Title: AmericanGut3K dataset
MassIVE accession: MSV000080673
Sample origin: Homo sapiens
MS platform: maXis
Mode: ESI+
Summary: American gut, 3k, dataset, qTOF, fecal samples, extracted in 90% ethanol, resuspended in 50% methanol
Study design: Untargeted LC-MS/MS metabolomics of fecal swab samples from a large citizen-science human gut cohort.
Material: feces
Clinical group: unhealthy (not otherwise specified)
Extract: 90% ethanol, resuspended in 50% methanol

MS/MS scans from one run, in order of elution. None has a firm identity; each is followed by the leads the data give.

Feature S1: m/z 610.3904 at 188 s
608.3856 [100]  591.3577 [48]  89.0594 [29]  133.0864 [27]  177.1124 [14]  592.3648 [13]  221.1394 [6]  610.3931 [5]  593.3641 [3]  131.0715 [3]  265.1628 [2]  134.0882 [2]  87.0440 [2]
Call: Small ions: 133.0864 C6H13O3+, 89.0594 C4H9O2+. Commonly read as 133.0864 (polyethylene glycol unit), 89.0594 (polyethylene glycol unit), though other structures fit.

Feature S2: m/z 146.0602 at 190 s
118.0648 [100][C8H8N+ (loss of CO)]  146.0599 [63][C9H8NO+ precursor]  117.0624 [30]  104.0502 [10][C7H6N+ (loss of C2H2O)]  91.0527 [8]  118.0441 [7]  133.9583 [5]
Call: Tentative composition C9H8NO+.

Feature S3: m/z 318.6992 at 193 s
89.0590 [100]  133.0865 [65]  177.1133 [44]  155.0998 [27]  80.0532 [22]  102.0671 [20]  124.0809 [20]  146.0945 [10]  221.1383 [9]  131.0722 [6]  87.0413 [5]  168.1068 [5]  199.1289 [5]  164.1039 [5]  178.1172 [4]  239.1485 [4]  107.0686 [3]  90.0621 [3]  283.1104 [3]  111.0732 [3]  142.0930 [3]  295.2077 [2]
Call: Small ions: 89.0590 C4H9O2+. Commonly read as 89.0590 (polyethylene glycol unit), though other structures fit.

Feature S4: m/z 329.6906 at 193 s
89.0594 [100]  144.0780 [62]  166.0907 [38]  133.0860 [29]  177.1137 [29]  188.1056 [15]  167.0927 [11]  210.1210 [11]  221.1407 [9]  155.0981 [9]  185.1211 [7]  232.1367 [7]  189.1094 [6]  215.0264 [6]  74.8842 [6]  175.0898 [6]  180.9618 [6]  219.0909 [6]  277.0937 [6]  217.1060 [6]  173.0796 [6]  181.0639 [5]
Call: Small ions: 89.0594 C4H9O2+. Commonly read as 89.0594 (polyethylene glycol unit), though other structures fit.

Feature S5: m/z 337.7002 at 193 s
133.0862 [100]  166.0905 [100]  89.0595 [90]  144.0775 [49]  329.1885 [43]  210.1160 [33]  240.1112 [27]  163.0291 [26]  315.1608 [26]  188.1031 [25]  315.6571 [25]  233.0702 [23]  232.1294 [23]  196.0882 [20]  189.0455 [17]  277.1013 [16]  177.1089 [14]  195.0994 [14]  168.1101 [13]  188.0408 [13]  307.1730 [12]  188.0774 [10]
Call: Small ions: 133.0862 C6H13O3+, 89.0595 C4H9O2+. Commonly read as 133.0862 (polyethylene glycol unit), 89.0595 (polyethylene glycol unit), though other structures fit.

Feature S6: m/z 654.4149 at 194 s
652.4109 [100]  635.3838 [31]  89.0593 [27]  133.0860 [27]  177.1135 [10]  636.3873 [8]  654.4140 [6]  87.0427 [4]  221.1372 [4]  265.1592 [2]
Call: Tentative composition C28H62NO15+. The selected precursor is its M+2 isotope peak.

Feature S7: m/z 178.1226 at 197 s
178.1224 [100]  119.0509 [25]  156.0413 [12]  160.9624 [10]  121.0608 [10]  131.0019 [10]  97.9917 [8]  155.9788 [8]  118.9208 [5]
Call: Tentative composition C11H16NO+.

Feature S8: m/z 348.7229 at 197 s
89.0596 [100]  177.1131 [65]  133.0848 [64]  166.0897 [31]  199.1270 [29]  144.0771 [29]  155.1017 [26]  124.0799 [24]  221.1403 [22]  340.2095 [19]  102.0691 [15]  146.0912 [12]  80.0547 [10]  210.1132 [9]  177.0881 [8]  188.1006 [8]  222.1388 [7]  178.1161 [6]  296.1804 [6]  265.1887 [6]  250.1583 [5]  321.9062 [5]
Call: Small ions: 146.0912 C5H12N3O2+, 89.0596 C4H9O2+. Commonly read as 89.0596 (polyethylene glycol unit), though other structures fit.

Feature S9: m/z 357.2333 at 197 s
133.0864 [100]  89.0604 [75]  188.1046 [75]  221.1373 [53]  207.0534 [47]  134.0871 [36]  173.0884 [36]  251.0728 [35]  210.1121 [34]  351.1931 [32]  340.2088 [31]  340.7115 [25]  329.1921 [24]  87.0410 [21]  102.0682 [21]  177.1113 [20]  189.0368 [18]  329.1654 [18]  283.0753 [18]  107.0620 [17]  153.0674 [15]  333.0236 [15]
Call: Small ions: 133.0864 C6H13O3+, 89.0604 C4H9O2+. Commonly read as 133.0864 (polyethylene glycol unit), 89.0604 (polyethylene glycol unit), though other structures fit.

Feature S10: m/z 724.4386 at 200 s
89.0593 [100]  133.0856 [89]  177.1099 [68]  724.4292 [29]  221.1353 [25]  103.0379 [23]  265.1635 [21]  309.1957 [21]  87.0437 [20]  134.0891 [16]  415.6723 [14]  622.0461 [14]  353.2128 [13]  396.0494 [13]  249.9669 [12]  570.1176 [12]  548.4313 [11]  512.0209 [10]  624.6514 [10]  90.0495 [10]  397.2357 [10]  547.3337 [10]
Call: Small ions: 103.0379 C4H7O3+, 89.0593 C4H9O2+, 87.0437 C4H7O2+. Commonly read as 89.0593 (polyethylene glycol unit), though other structures fit.

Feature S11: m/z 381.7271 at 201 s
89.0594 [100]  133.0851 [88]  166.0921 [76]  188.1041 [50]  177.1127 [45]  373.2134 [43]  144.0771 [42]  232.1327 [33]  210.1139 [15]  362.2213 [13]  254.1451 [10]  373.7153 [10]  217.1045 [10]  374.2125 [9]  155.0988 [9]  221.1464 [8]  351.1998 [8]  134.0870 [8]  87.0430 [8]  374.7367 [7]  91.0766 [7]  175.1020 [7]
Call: Small ions: 89.0594 C4H9O2+, 87.0430 C4H7O2+. Commonly read as 89.0594 (polyethylene glycol unit), though other structures fit.

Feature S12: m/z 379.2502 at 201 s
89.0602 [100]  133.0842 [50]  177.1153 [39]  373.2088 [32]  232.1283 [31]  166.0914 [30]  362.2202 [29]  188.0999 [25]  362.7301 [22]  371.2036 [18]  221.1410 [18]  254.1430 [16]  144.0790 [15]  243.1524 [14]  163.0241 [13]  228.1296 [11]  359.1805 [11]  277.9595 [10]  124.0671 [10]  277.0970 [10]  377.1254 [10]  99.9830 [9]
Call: Tentative composition C22H35O5+. A better scan would help confirm this. Much of the strong signal is not assigned to this ion.

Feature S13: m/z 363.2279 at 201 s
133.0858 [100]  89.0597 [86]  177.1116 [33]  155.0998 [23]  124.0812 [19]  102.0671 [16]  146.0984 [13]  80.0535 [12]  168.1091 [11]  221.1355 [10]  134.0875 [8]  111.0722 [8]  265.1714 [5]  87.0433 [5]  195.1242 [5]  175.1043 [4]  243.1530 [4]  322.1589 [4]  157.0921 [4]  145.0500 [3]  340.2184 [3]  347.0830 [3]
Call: Small ions: 89.0597 C4H9O2+. Commonly read as 89.0597 (polyethylene glycol unit), though other structures fit. Candidate ion formulas, none certain: C20H31N2O4+ (45% of fragment height).

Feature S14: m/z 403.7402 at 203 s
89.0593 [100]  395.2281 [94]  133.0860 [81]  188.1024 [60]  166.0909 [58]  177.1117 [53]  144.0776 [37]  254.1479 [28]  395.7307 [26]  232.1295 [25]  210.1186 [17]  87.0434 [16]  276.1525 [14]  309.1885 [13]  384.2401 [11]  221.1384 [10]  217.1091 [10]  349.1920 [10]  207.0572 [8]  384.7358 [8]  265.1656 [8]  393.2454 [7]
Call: Small ions: 133.0860 C6H13O3+, 89.0593 C4H9O2+, 87.0434 C4H7O2+. Commonly read as 133.0860 (polyethylene glycol unit), 89.0593 (polyethylene glycol unit), though other structures fit.

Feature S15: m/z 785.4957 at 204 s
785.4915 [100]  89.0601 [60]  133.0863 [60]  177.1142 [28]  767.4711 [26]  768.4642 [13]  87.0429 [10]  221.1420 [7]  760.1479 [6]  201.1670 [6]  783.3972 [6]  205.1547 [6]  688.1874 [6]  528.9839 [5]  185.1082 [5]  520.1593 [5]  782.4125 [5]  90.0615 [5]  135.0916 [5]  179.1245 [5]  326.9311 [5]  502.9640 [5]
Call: Small ions: 133.0863 C6H13O3+, 89.0601 C4H9O2+, 87.0429 C4H7O2+. Commonly read as 133.0863 (polyethylene glycol unit), 89.0601 (polyethylene glycol unit), though other structures fit.

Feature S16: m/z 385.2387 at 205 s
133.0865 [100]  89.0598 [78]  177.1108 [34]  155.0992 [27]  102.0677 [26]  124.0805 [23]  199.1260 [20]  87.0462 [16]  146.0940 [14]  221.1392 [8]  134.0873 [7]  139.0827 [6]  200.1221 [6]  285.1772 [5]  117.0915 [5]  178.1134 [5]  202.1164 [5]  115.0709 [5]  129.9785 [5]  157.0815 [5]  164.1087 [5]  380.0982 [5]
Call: Small ions: 133.0865 C6H13O3+, 117.0915 C6H13O2+, 89.0598 C4H9O2+. Commonly read as 133.0865 (polyethylene glycol unit), 89.0598 (polyethylene glycol unit), though other structures fit.

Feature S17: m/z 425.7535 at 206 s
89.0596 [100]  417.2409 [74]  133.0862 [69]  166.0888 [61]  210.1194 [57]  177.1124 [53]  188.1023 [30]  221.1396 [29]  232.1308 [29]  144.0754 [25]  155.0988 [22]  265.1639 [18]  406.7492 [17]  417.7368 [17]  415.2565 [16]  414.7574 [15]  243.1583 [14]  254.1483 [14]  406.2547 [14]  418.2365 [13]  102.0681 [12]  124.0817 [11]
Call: Small ions: 144.0754 C5H10N3O2+, 133.0862 C6H13O3+, 89.0596 C4H9O2+. Commonly read as 133.0862 (polyethylene glycol unit), 89.0596 (polyethylene glycol unit), though other structures fit.

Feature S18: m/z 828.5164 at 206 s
828.5182 [100][C36H78NO19+ precursor]  133.0866 [36][C6H13O3+ from *CCOCCOCCO]  89.0590 [29][C4H9O2+ from *CCOCCO]  177.1127 [14][C8H17O4+ from *CCOCCOCCOCCO]  811.4952 [13]  619.6190 [7]  221.1545 [6][C14H21O2+]  487.4590 [6]  812.4940 [6]  189.0531 [5][C11H9O3+]  602.8353 [5]  759.6295 [5]  309.1969 [5]  406.1154 [5]  826.9547 [5]  90.0625 [4]  148.0793 [4]  579.0899 [4]  428.9997 [4]  757.8746 [4]  302.9739 [4]  702.3687 [4]
Call: [M+NH4]+ of C36H74O19, probably OCCOCCOCCOCCOCCOCCOCCOCCOCCOCCOCCOCCOCCOCCOCCOCCOCCOCCO.
Possible structures for C36H74O19 [M+NH4]+ (probability): 0.73 OCCOCCOCCOCCOCCOCCOCCOCCOCCOCCOCCOCCOCCOCCOCCOCCOCCOCCO; 0.27 other

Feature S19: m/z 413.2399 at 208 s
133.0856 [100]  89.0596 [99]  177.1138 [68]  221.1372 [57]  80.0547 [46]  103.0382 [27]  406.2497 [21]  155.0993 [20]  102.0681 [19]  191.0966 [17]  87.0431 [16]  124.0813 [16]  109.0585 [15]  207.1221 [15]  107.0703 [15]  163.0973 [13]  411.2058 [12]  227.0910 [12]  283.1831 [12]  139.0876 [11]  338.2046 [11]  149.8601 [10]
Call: Probably not a sample metabolite as such: magnesium adduct ion, MgC15H39N3O6S+.

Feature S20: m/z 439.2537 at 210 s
89.0593 [100][C4H9O2+]  133.0857 [83][C6H13O3+]  177.1101 [33]  221.1394 [31]  188.1042 [29]  166.0919 [25]  155.0988 [21]  144.0757 [18]  210.1139 [15]  232.1269 [15]  102.0671 [12]  124.0808 [11]  199.1241 [10]  134.0884 [9]  87.0461 [9]  254.1428 [7]  175.0969 [6][C8H15O4+]  265.1712 [5]  239.1487 [5][C10H23O6+]  357.2098 [5][C15H33O9+ (loss of C5H6O)]  439.2539 [5][C20H39O10+ precursor]  111.0734 [4]
Call: Tentative composition C20H39O10+. A better scan would help confirm this.

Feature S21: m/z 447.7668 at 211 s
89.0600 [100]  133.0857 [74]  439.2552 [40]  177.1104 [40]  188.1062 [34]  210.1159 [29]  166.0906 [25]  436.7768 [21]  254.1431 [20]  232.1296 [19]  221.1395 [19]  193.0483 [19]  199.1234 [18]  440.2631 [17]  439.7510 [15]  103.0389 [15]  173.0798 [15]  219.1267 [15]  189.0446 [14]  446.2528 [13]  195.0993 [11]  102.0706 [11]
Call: Small ions: 103.0389 C4H7O3+, 89.0600 C4H9O2+. Commonly read as 89.0600 (polyethylene glycol unit), though other structures fit.

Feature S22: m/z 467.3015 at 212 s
89.0588 [100]  133.0855 [84]  461.2712 [54]  177.1107 [24]  144.0775 [22]  210.1144 [20]  254.1453 [19]  221.1367 [18]  166.0880 [15]  450.2675 [14]  461.7623 [14]  465.2277 [13]  458.7919 [12]  265.1693 [11]  199.1245 [11]  276.1570 [10]  451.2785 [10]  232.1321 [9]  459.2873 [9]  87.0447 [9][C4H7O2+]  240.1078 [8]  459.3107 [7]
Call: Tentative composition C26H43O7+. A better scan would help confirm this.
